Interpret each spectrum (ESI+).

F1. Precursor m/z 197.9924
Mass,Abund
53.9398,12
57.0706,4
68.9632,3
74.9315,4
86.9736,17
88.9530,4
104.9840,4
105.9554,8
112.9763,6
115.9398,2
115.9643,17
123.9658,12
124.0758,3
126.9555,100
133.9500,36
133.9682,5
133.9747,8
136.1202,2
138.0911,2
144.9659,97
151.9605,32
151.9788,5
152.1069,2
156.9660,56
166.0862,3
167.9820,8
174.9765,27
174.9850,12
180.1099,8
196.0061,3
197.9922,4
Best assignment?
Likely inorganic or metal-containing ion. Eluted at 14.8 min.

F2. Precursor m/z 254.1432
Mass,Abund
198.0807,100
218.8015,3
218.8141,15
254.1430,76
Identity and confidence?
Likely Irgarol, CSc1nc(NC2CC2)nc(NC(C)(C)C)n1 (C11H19N5S, [M+H]+). Likely class: Triazines. Eluted at 14.8 min.
Annotated peaks: 198.0807: C7H12N5S+ | 254.1430: C11H20N5S+ precursor
Possible structures for C11H19N5S [M+H]+ (probability): 83% Irgarol, CSc1nc(NC2CC2)nc(NC(C)(C)C)n1 | 17% not listed

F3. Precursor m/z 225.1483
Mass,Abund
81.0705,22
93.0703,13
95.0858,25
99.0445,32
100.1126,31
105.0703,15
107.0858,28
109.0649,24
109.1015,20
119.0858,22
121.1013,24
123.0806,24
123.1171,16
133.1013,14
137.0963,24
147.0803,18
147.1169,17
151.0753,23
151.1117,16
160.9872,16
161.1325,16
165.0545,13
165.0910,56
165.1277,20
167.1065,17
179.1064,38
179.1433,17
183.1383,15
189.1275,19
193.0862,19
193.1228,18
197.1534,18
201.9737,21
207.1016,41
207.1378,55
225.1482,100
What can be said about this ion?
Ion C13H21O3+, likely [M+H]+ of C13H20O3; structure open. Eluted at 14.7 min.
Annotated peaks: 81.0705: C6H9+ | 93.0703: C7H9+ | 95.0858: C7H11+ | 99.0445: C5H7O2+ | 105.0703: C8H9+ | 107.0858: C8H11+ | 109.0649: C7H9O+ | 109.1015: C8H13+ | 119.0858: C9H11+ | 121.1013: C9H13+ | 123.0806: C8H11O+ | 123.1171: C9H15+ | 133.1013: C10H13+ | 137.0963: C9H13O+ | 147.0803: C10H11O+ | 147.1169: C11H15+ | 151.0753: C9H11O2+ | 151.1117: C10H15O+ | 161.1325: C12H17+ | 165.0910: C10H13O2+ | 165.1277: C11H17O+ | 167.1065: C10H15O2+ | 179.1064: C11H15O2+ | 179.1433: C12H19O+ | 183.1383: C11H19O2+ | 189.1275: C13H17O+ | 193.1228: C12H17O2+ | 197.1534: C12H21O2+ | 207.1378: C13H19O2+ | 225.1482: C13H21O3+ precursor

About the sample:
Source given for the study: environmental samples
Preparation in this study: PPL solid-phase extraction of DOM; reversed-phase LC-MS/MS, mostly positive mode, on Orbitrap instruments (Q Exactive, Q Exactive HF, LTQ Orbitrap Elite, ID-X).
Method: laboratory 8
Extract: PPL solid-phase extraction
Material: algae extract 45% in marine DOM
Study: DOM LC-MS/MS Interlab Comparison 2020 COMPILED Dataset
